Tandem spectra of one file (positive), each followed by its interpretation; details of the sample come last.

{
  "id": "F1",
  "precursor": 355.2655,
  "peaks": [[355.2634, 1000, "C24H35O2+ precursor"], [255.2106, 81, "C19H27+"], [247.1683, 67, "C16H23O2+"], [161.1317, 171, "C12H17+"], [159.1159, 178, "C12H15+"], [149.1324, 75, "C11H17+"], [145.0990, 99], [135.1172, 68, "C10H15+"], [133.1019, 72, "C10H13+"], [119.0869, 71, "C9H11+"]]
}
Ion formula probably C24H35O2+. Elutes at 4.0 min.

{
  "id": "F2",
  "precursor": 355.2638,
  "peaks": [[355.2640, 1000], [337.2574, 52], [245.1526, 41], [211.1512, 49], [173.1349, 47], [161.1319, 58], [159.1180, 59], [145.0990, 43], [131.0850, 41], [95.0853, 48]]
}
The ion is C24H35O2+. May be an in-source fragment. Elutes at 4.0 min.

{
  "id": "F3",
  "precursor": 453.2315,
  "peaks": [[453.2343, 796, "C24H37O6S+ precursor"], [356.2690, 197], [355.2605, 1000, "C24H35O2+ (loss of H2O4S)"], [337.2545, 189, "C21H37OS+"], [248.1694, 120], [227.1484, 216, "C13H23OS+"], [199.1460, 172], [195.1353, 140], [119.0856, 147, "C9H11+"], [93.0698, 123, "C7H9+"]]
}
Ion formula probably C24H37O6S+. Class: Steroids and steroid derivatives. Elutes at 4.0 min.

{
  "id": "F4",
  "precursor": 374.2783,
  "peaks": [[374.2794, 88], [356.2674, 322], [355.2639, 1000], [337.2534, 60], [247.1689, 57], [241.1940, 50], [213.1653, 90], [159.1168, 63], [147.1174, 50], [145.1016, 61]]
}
Tentative formulas, best first: C22H36N3O2+, score 0.73. Top candidate: [M+H]+ of C22H35N3O2. If C22H36N3O2+: assigned ions: 247.1689 C16H23O2+, 241.1940 C18H25+, 213.1653 C16H21+, 159.1168 C12H15+, 147.1174 C11H15+, 145.1016 C11H13+. Elutes at 3.9 min.

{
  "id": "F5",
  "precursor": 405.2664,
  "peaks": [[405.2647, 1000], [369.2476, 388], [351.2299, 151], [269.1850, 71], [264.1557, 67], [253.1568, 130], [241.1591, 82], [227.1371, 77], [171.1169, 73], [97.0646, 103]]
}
The ion is C24H37O5+. A better scan would help confirm this. Elutes at 4.1 min.

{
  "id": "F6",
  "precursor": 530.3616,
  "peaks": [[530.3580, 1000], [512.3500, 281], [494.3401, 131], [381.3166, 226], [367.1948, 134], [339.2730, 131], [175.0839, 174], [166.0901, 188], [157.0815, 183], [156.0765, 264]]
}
Ion formula probably C30H48N3O5+. A better scan would help confirm this. Elutes at 4.1 min.

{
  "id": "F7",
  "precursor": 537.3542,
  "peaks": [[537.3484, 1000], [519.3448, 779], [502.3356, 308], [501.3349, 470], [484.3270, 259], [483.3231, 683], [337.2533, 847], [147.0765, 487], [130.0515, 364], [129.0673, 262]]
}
Mass differences fit H2O to 519.3448, 2 H2O to 501.3349, 3 H2O to 483.3231. Elutes at 4.0 min.

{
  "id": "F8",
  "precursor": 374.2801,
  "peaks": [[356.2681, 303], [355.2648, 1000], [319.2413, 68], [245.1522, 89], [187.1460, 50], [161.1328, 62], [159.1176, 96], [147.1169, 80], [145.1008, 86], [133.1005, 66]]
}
Tentative formulas, best first: C22H36N3O2+, score 0.85. Top candidate: [M+H]+ of C22H35N3O2. If C22H36N3O2+: fragments: 161.1328 C12H17+, 159.1176 C12H15+, 147.1169 C11H15+, 145.1008 C11H13+, 133.1005 C10H13+. Elutes at 4.0 min.

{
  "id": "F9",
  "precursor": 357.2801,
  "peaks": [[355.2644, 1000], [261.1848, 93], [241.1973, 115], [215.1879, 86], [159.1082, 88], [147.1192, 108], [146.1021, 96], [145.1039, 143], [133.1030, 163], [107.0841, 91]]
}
Ion formula probably C24H37O2+. Elutes at 4.0 min.

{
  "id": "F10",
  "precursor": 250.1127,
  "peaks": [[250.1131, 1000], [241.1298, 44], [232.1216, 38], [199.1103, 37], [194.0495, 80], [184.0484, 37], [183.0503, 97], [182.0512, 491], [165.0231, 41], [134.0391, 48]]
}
Ion formula probably C11H16N5S+. A better scan would help confirm this. Elutes at 3.9 min.

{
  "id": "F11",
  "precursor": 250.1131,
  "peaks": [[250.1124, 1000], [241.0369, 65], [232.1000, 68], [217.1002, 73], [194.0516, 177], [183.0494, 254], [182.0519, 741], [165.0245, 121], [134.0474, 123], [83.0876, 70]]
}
The ion is C11H16N5S+. A better scan would help confirm this. Elutes at 3.9 min.

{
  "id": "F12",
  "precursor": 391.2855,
  "peaks": [[391.2871, 47, "C24H39O4+ precursor"], [374.2782, 86], [373.2754, 322, "C24H37O3+ (loss of H2O)"], [356.2666, 322], [355.2642, 1000, "C24H35O2+ (loss of 2 H2O)"], [338.2612, 49], [337.2535, 133, "C24H33O+ (loss of 3 H2O)"], [207.1373, 55, "C13H19O2+"], [161.1308, 46], [133.1011, 63, "C10H13+"]]
}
Likely cholic acid, CC(CCC(=O)O)C1CCC2C3C(O)CC4CC(O)CCC4(C)C3CC(O)C12C or a close isomer (C24H40O5, [M+H-H2O]+). Class: Steroids and steroid derivatives. Elutes at 3.9 min.
Ranked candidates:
  cholic acid, CC(CCC(=O)O)C1CCC2C3C(O)CC4CC(O)CCC4(C)C3CC(O)C12C as [M+H-H2O]+ 36%
  CC(CCC(=O)O)C1CCC2C3CCC4CC(O)CCC4(C)C34OC4CC12C as [M+H]+ 4%
  3beta-Hydroxy-11-oxo-5beta-cholan-24-oic Acid, CC(CCC(=O)O)C1CCC2C3CCC4CC(O)CCC4(C)C3C(=O)CC12C as [M+H]+ 4%
  CC(CCC(=O)O)C1CCC2C3C(O)CC4CC(O)CCC4(C)C3C(O)CC12C as [M+H-H2O]+ 4%
  3alpha,12alpha,15alpha-Trihydroxy-5beta-cholan-24-oic Acid, CC(CCC(=O)O)C1CC(O)C2C3CCC4CC(O)CCC4(C)C3CC(O)C12C as [M+H-H2O]+ 4%
  none of these 48%

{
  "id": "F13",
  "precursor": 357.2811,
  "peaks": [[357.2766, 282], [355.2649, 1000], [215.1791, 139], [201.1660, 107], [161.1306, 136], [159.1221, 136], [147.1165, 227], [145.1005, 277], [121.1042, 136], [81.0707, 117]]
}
Ion formula probably C24H37O2+. Elutes at 4.0 min.

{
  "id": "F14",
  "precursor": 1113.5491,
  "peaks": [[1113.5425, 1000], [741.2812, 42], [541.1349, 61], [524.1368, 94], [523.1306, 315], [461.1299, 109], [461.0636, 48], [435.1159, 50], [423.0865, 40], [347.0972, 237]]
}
C53H86NaO23+; most likely C53H86O23 as [M+Na]+. No structure assigned. Elutes at 3.8 min.
Ranked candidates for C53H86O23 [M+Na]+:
  CC1(C)CCC2(C(=O)OC3OC(COC4OC(CO)C(O)C(O)C4O)C(O)C(O)C3O)CCC3(C)C(=CCC4C5(C)CCC(OC6OCC(O)C(O)C6OC6OC(CO)C(O)C(O)C6O)C(C)(CO)C5CCC43C)C2C1 14%
  CC1(C)CCC2(C(=O)OC3OC(COC4OC(CO)C(O)C(O)C4O)C(O)C(O)C3O)CCC3(C)C(=CCC4C5(C)CCC(OC6OC(CO)C(O)C(O)C6OC6OCC(O)C(O)C6O)C(C)(CO)C5CCC43C)C2C1 11%
  CC1OC(OC2C(OC3CCC4(C)C(CCC5(C)C4CC=C4C6CC(C)(C)CCC6(C(=O)OC6OC(COC7OC(CO)C(O)C(O)C7O)C(O)C(O)C6O)C(O)CC45C)C3(C)CO)OCC(O)C2O)C(O)C(O)C1O 11%
  CC1(C)CCC2(C(=O)OC3OC(COC4OC(CO)C(O)C(O)C4O)C(O)C(O)C3O)CCC3(C)C(=CCC4C5(C)CCC(OC6OC(CO)C(O)C(OC7OCC(O)C(O)C7O)C6O)C(C)(CO)C5CCC43C)C2C1 7%
  CC1(C)CCC2(C(=O)OC3OC(COC4OC(CO)C(O)C(O)C4O)C(O)C(O)C3O)CCC3(C)C(=CCC4C5(C)CCC(OC6OCC(O)C(OC7OC(CO)C(O)C(O)C7O)C6O)C(C)(CO)C5CCC43C)C2C1 4%
  none of these 53%

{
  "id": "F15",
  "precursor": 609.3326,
  "peaks": [[609.3299, 351, "C33H45N4O7+ precursor"], [565.2636, 177, "C30H37N4O7+ (loss of C3H8)"], [304.1765, 179], [303.1711, 934, "C17H23N2O3+"], [303.1445, 235], [301.1472, 169], [181.0956, 182], [180.1031, 1000, "C10H14NO2+"], [177.1119, 177], [133.0883, 193]]
}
Ion formula probably C33H45N4O7+. A better scan would help confirm this. Elutes at 3.8 min.
Ranked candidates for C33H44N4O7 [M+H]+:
  CCC1=C(C)C(Cc2[nH]c(Cc3[nH]c(CC4NC(=O)C(C)=C4CCO)c(C)c3CCC(=O)O)c(CCC(=O)O)c2C)NC1=O 12%
  none of these 88%

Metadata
Sample origin: Homo sapiens
MS platform: impact
Study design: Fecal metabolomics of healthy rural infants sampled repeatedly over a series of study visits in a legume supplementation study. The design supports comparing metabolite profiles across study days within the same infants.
Sample metadata: material: feces; extract: ethanol-water (9:1); time: day 2; clinical group: healthy; method: C18 reverse phase, ESI positive, Maxis Impact HD
Study: Malawi Legume Study
Keywords: Stool, metabolomics
